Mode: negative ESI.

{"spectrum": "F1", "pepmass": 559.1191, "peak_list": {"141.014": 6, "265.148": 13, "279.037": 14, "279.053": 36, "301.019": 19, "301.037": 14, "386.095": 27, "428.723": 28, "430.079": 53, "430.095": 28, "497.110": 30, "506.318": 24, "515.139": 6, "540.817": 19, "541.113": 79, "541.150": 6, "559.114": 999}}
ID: Losses from the precursor: H2O to 541.113, C5H7NO3 to 430.079. It comes off at 7.9 min. CE 30.

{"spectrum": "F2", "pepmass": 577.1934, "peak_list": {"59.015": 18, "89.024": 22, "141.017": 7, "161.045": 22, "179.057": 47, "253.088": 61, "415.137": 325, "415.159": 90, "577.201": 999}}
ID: Tentative composition C21H37O18-. A better scan would help confirm this. It comes off at 8.0 min. CE 30.

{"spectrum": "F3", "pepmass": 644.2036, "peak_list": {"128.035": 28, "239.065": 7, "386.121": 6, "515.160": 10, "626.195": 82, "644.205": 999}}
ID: Candidate ion formulas, none certain: C24H38NO19- (score 0.83, explains 100%). The first would be C24H39NO19 as [M-H]-. Under C24H38NO19-: peaks explained: 626.195 C24H36NO18-, 515.160 C19H31O16-, 128.035 C5H6NO3-. Losses from the precursor: H2O to 626.195, C5H7NO3 to 515.160. It comes off at 8.1 min. CE 30.

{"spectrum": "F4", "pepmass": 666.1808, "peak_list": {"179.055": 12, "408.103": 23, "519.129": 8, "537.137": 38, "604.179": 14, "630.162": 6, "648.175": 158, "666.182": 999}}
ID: Candidate ion formulas, none certain: C33H32NO14- (score 0.28, explains 100%). Losses from the precursor: H2O to 648.175, C5H7NO3 to 537.137. It comes off at 8.1 min. CE 30.

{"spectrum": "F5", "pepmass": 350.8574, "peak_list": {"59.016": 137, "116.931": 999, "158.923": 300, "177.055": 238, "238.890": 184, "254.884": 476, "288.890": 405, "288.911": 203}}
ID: Likely inorganic or metal-containing ion. A better scan would help confirm this. Confidence 0.78. The spectrum may be mixed. It comes off at 8.2 min. CE 30.

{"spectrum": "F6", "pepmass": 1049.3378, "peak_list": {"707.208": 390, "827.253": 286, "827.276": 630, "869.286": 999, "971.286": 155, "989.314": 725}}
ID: Losses from the precursor: C2H4O2 to 989.314, C6H6 to 971.286. It comes off at 8.2 min. CE 30.

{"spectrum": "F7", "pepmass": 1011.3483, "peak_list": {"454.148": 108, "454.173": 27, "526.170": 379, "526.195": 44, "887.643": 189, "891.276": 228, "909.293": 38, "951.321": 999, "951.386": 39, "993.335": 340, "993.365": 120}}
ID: Losses from the precursor: H2O to 993.335, C2H4O2 to 951.321. It comes off at 8.3 min. CE 30.

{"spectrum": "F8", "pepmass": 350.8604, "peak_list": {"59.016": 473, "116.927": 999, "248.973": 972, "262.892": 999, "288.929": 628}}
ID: Likely inorganic or metal-containing ion. A better scan would help confirm this. Confidence 0.77. It comes off at 8.3 min. CE 30.

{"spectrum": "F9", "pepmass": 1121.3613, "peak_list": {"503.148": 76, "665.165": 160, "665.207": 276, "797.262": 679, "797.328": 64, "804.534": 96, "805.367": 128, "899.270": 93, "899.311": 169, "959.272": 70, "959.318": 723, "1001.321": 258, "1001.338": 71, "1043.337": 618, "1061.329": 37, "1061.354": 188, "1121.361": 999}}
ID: Losses from the precursor: C6H10O5 to 959.318, C12H20O10 to 797.262. It comes off at 8.5 min. CE 30.

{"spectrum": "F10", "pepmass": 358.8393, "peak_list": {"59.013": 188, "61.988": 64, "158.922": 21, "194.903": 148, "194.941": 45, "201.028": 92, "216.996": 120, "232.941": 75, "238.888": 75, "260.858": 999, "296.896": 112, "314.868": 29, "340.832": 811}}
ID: Likely inorganic or metal-containing ion. Confidence 0.80. It comes off at 8.5 min. CE 30.

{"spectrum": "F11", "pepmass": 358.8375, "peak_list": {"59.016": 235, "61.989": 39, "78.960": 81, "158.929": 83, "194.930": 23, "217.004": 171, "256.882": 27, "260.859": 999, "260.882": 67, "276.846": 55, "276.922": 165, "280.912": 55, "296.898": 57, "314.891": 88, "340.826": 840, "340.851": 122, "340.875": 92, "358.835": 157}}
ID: Likely inorganic or metal-containing ion. Confidence 0.80. It comes off at 8.5 min. CE 30.

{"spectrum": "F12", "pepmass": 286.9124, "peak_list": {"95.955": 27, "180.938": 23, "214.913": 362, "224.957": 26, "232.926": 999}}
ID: Likely inorganic or metal-containing ion. A better scan would help confirm this. Confidence 0.78. It comes off at 9.7 min. CE 30.

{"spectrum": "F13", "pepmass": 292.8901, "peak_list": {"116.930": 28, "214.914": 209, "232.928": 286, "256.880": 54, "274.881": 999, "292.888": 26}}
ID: Likely inorganic or metal-containing ion. Confidence 0.80. It comes off at 9.7 min. CE 30.

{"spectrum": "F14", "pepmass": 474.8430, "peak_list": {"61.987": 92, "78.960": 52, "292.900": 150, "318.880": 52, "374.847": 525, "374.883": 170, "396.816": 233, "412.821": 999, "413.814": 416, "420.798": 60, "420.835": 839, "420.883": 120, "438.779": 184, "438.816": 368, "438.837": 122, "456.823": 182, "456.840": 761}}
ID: Likely inorganic or metal-containing ion. A better scan would help confirm this. Confidence 0.77. It comes off at 9.7 min. CE 30.

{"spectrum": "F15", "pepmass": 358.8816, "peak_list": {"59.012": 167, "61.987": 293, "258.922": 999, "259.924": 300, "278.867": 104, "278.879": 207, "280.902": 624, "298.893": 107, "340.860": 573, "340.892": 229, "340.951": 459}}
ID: Likely inorganic or metal-containing ion. A better scan would help confirm this. Confidence 0.78. It comes off at 9.8 min. CE 30.

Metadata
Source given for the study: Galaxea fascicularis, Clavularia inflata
Acquired on: ABI Sciex 6600 TripleTOF
Material: whole coral holobiont
Time: 72 h
Treatment: heat stress (33 °C)
Method: HILIC, negative mode
Run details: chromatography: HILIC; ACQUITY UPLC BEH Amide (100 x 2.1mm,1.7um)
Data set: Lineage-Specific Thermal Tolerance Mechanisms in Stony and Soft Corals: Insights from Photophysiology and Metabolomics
